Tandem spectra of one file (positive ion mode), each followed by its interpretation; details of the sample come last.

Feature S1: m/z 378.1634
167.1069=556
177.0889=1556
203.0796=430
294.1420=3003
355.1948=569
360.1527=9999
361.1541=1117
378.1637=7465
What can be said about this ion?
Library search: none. Formula candidates: C16H25N3NaO6+, score 0.79. If right, neutral C16H25N3O6, [M+Na]+. Assuming C16H25N3NaO6+: assigned ions: 360.1527 C16H23N3NaO5+, 294.1420 C12H21N3NaO4+, 203.0796 C9H12N2NaO2+, 177.0889 C9H14NaO2+, 167.1069 C10H15O2+. Neutral losses: H2O to 360.1527. Observed at 116 s.

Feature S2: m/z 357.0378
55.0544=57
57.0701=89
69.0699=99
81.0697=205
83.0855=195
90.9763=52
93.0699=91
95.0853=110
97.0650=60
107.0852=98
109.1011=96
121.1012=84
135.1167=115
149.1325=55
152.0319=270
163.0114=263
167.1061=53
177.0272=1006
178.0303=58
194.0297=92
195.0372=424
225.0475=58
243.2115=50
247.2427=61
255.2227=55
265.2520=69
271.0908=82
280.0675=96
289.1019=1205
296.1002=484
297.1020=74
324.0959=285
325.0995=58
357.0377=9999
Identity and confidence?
Best ion formula, uncertain: C13H16Cl2N2NaO4+. This ion alone may not settle the call. Observed at 117 s.
Fragment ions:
m/z 55.0544 C4H7+
m/z 57.0701 C4H9+
m/z 69.0699 C5H9+
m/z 81.0697 C6H9+
m/z 83.0855 C6H11+
m/z 93.0699 C7H9+
m/z 95.0853 C7H11+
m/z 97.0650 C6H9O+
m/z 107.0852 C8H11+
m/z 109.1011 C8H13+
m/z 135.1167 C10H15+
m/z 152.0319 C5H7NNaO3+
m/z 163.0114 C5H4N2NaO3+
m/z 167.1061 C10H15O2+
m/z 177.0272 C6H6N2NaO3+
m/z 195.0372 C6H8N2NaO4+
m/z 357.0377 C13H16Cl2N2NaO4+ precursor

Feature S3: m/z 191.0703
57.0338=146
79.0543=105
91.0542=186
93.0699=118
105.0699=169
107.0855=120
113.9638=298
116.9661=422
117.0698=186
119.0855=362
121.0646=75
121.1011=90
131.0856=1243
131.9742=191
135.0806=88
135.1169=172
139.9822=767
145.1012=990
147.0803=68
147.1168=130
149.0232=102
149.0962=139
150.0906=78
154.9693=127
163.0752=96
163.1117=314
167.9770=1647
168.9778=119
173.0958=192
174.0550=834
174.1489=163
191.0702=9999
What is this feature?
Best ion formula, uncertain: C11H11O3+. This scan alone may not settle the call. Observed at 119 s.

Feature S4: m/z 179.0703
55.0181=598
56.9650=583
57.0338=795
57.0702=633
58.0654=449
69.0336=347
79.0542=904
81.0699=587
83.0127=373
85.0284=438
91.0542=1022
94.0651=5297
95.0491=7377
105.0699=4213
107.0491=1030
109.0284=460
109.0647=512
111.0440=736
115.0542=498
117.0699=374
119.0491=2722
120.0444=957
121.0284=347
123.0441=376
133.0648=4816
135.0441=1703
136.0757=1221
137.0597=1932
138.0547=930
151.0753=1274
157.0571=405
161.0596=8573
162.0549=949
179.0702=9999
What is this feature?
Ion C10H11O3+, likely [M+H]+ of C10H10O3; structure open. Observed at 119 s.
Fragment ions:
m/z 55.0181 C3H3O+
m/z 57.0338 C3H5O+
m/z 69.0336 C4H5O+
m/z 79.0542 C6H7+
m/z 81.0699 C6H9+
m/z 83.0127 C4H3O2+
m/z 85.0284 C4H5O2+
m/z 91.0542 C7H7+
m/z 95.0491 C6H7O+
m/z 105.0699 C8H9+
m/z 107.0491 C7H7O+
m/z 109.0284 C6H5O2+
m/z 109.0647 C7H9O+
m/z 111.0440 C6H7O2+
m/z 115.0542 C9H7+
m/z 117.0699 C9H9+
m/z 119.0491 C8H7O+
m/z 121.0284 C7H5O2+
m/z 123.0441 C7H7O2+
m/z 133.0648 C9H9O+
m/z 135.0441 C8H7O2+
m/z 137.0597 C8H9O2+
m/z 151.0753 C9H11O2+
m/z 161.0596 C10H9O2+
m/z 179.0702 C10H11O3+ precursor

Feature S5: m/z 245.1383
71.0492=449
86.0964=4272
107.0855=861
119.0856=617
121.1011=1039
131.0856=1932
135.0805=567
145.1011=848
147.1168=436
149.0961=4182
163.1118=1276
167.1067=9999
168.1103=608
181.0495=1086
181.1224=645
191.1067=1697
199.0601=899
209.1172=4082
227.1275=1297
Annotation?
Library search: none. Formula: undetermined. Neutral losses: H2O to 227.1275, 2 H2O to 209.1172, 3 H2O to 191.1067. Fragments with one fitting formula: 107.0855 C8H11+, 86.0964 C5H12N+. Observed at 119 s.

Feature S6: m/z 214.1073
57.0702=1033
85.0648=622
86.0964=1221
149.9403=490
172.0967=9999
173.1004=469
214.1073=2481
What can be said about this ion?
Ion C10H16NO4+, likely [M+H]+ of C10H15NO4; structure open. Observed at 120 s.
Fragment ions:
m/z 57.0702 C4H9+
m/z 85.0648 C5H9O+
m/z 86.0964 C5H12N+
m/z 172.0967 C8H14NO3+
m/z 214.1073 C10H16NO4+ precursor

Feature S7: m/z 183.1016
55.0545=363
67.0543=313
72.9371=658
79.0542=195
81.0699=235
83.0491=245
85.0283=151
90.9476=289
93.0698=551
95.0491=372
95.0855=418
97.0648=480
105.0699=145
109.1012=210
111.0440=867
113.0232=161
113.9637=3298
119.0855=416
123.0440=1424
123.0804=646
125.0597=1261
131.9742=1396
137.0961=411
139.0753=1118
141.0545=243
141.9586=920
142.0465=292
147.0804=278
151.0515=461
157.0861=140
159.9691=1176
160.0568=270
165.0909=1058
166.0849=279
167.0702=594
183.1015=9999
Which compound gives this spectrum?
Ion C10H15O3+, likely [M+H]+ of C10H14O3; structure open. Observed at 121 s.
Possible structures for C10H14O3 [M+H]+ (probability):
Ramulosin, CC1CC2CCCC(O)=C2C(=O)O1 0.10
other 0.90
Fragment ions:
m/z 55.0545 C4H7+
m/z 67.0543 C5H7+
m/z 79.0542 C6H7+
m/z 81.0699 C6H9+
m/z 83.0491 C5H7O+
m/z 85.0283 C4H5O2+
m/z 93.0698 C7H9+
m/z 95.0491 C6H7O+
m/z 95.0855 C7H11+
m/z 97.0648 C6H9O+
m/z 105.0699 C8H9+
m/z 109.1012 C8H13+
m/z 111.0440 C6H7O2+
m/z 113.0232 C5H5O3+
m/z 119.0855 C9H11+
m/z 123.0440 C7H7O2+
m/z 123.0804 C8H11O+
m/z 125.0597 C7H9O2+
m/z 137.0961 C9H13O+
m/z 139.0753 C8H11O2+
m/z 141.0545 C7H9O3+
m/z 147.0804 C10H11O+
m/z 157.0861 C8H13O3+
m/z 165.0909 C10H13O2+
m/z 167.0702 C9H11O3+
m/z 183.1015 C10H15O3+ precursor

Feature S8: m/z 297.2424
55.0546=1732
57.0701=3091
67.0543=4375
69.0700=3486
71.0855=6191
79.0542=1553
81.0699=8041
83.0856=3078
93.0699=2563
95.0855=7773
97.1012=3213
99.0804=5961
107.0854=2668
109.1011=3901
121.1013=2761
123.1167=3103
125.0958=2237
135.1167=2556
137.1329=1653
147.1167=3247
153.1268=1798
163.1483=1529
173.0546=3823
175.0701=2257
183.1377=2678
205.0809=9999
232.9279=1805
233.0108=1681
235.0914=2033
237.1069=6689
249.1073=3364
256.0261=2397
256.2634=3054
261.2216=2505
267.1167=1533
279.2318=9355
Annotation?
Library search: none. Formula: undetermined. Neutral losses: H2O to 279.2318, 2 H2O to 261.2216. Fragments with one fitting formula: 163.1483 C12H19+, 137.1329 C10H17+, 135.1167 C10H15+, 125.0958 C8H13O+, 123.1167 C9H15+, 109.1011 C8H13+, 107.0854 C8H11+, 99.0804 C6H11O+, 97.1012 C7H13+, 95.0855 C7H11+, 93.0699 C7H9+, 83.0856 C6H11+, 81.0699 C6H9+, 79.0542 C6H7+, 71.0855 C5H11+, 69.0700 C5H9+, 67.0543 C5H7+, 57.0701 C4H9+, 55.0546 C4H7+. Observed at 122 s.

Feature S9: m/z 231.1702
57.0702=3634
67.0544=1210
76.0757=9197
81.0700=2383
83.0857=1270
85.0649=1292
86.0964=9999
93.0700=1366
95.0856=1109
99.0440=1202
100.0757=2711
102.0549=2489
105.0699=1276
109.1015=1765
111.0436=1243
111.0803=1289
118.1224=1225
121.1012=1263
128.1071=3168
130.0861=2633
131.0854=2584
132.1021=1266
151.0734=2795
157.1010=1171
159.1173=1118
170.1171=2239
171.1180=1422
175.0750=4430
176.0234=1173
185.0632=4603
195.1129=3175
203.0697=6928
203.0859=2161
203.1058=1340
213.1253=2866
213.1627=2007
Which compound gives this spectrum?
Ion C11H23N2O3+, likely [M+H]+ of C11H22N2O3; structure open. Class: Carboxylic acids and derivatives. Observed at 122 s.
Fragment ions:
m/z 57.0702 C4H9+
m/z 67.0544 C5H7+
m/z 76.0757 C3H10NO+
m/z 81.0700 C6H9+
m/z 83.0857 C6H11+
m/z 85.0649 C5H9O+
m/z 86.0964 C5H12N+
m/z 93.0700 C7H9+
m/z 95.0856 C7H11+
m/z 99.0440 C5H7O2+
m/z 100.0757 C5H10NO+
m/z 102.0549 C4H8NO2+
m/z 105.0699 C8H9+
m/z 109.1015 C8H13+
m/z 111.0436 C6H7O2+
m/z 111.0803 C7H11O+
m/z 118.1224 C6H16NO+
m/z 128.1071 C7H14NO+
m/z 130.0861 C6H12NO2+
m/z 131.0854 C10H11+
m/z 132.1021 C6H14NO2+
m/z 170.1171 C9H16NO2+

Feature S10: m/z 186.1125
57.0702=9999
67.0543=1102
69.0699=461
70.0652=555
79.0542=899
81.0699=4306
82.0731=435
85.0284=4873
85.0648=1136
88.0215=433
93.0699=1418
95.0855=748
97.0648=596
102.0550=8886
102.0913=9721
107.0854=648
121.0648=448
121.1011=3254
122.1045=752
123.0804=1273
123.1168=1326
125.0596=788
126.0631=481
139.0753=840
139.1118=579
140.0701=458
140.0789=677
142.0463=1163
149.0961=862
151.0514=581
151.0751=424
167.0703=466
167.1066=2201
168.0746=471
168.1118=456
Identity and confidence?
Ion C9H16NO3+, likely [M+H]+ of C9H15NO3; structure open. Observed at 123 s.
Possible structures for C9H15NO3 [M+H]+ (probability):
CC(=O)CC(=O)NC(=O)CC(C)C (in silico) 0.07
2-methyl-N-(3-oxobutanoyl)butanamide, CCC(C)C(=O)NC(=O)CC(C)=O 0.06
N-(3-oxobutanoyl)pentanamide, CCCCC(=O)NC(=O)CC(C)=O 0.04
other 0.83
Fragment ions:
m/z 57.0702 C4H9+
m/z 67.0543 C5H7+
m/z 69.0699 C5H9+
m/z 70.0652 C4H8N+
m/z 79.0542 C6H7+
m/z 81.0699 C6H9+
m/z 85.0284 C4H5O2+
m/z 85.0648 C5H9O+
m/z 93.0699 C7H9+
m/z 95.0855 C7H11+
m/z 97.0648 C6H9O+
m/z 102.0550 C4H8NO2+
m/z 102.0913 C5H12NO+
m/z 107.0854 C8H11+
m/z 121.0648 C8H9O+
m/z 123.0804 C8H11O+
m/z 125.0596 C7H9O2+
m/z 139.0753 C8H11O2+
m/z 140.0701 C7H10NO2+
m/z 151.0751 C9H11O2+

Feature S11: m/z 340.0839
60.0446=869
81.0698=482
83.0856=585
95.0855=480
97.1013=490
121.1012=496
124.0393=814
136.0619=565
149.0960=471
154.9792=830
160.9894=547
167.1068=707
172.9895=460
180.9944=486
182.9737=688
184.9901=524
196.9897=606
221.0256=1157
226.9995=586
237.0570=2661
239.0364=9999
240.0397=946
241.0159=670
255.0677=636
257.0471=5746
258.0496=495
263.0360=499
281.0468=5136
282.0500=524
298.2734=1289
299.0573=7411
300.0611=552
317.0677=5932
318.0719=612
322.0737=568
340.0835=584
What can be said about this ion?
Reads as iron adduct ion (FeC14H22NO5+). Observed at 123 s.

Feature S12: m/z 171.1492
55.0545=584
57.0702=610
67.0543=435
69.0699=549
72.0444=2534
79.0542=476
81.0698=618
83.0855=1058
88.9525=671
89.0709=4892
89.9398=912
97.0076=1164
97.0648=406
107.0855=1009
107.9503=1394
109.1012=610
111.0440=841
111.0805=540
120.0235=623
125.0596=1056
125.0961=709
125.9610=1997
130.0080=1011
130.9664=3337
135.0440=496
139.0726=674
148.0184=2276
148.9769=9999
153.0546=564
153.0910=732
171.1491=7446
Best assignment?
Best ion formula, uncertain: C9H19N2O+. Some main peaks are unassigned, so the spectrum may be mixed. Observed at 123 s.

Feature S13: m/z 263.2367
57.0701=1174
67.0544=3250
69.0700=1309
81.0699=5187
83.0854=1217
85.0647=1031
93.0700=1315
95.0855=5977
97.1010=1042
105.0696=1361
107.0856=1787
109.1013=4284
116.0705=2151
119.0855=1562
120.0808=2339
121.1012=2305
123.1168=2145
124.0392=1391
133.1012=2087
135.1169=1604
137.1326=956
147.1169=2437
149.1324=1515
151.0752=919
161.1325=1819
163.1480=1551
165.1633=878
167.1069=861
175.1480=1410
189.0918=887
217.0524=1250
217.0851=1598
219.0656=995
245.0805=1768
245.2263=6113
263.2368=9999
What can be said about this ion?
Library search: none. Formula: undetermined. Neutral losses: H2O to 245.2263. Fragments with one fitting formula: 165.1633 C12H21+, 163.1480 C12H19+, 161.1325 C12H17+, 149.1324 C11H17+, 147.1169 C11H15+, 137.1326 C10H17+, 135.1169 C10H15+, 133.1012 C10H13+, 123.1168 C9H15+, 119.0855 C9H11+, 109.1013 C8H13+, 107.0856 C8H11+, 105.0696 C8H9+, 97.1010 C7H13+, 95.0855 C7H11+, 93.0700 C7H9+, 85.0647 C5H9O+, 83.0854 C6H11+, 81.0699 C6H9+, 69.0700 C5H9+, 67.0544 C5H7+, 57.0701 C4H9+. Observed at 123 s.

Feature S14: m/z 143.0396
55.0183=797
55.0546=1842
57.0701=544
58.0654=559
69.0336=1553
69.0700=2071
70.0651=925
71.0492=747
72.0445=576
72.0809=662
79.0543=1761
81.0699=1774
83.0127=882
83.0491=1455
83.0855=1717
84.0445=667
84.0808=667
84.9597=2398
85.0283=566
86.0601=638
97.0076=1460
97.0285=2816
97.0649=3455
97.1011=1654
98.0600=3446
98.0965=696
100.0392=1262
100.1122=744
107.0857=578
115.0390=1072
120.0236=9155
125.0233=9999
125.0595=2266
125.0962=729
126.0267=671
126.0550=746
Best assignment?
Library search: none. Formula: undetermined. Fragments with one fitting formula: 98.0600 C5H8NO+, 97.0649 C6H9O+, 84.0445 C4H6NO+, 83.0491 C5H7O+, 81.0699 C6H9+, 79.0543 C6H7+, 72.0445 C3H6NO+, 71.0492 C4H7O+, 70.0651 C4H8N+, 69.0700 C5H9+, 69.0336 C4H5O+. Observed at 124 s.

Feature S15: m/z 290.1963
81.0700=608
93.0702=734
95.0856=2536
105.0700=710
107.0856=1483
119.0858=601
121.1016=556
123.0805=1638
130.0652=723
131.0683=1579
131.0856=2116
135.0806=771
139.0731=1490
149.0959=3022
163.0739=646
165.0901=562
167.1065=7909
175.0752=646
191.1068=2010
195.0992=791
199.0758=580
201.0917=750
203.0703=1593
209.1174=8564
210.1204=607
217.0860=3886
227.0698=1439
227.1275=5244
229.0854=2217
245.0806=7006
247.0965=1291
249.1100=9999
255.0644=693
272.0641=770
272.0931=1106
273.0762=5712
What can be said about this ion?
Best ion formula, uncertain: C14H28NO5+. This ion alone may not settle the call. Some main peaks are unassigned, so the spectrum may be mixed. Observed at 125 s.

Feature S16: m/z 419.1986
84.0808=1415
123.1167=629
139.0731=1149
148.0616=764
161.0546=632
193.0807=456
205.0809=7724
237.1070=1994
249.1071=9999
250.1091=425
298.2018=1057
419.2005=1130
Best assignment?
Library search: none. Formula: undetermined. Fragments with one fitting formula: 148.0616 C6H6N5+, 123.1167 C9H15+, 84.0808 C5H10N+. Observed at 125 s.

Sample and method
Sample origin: Alternaria
Instrument: Q Exactive
Extract: ethyl acetate
Material: fungal culture extract
Time: 3 weeks
Method: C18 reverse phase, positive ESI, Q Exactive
Title: Chemical and Genetic Fungal Diversity
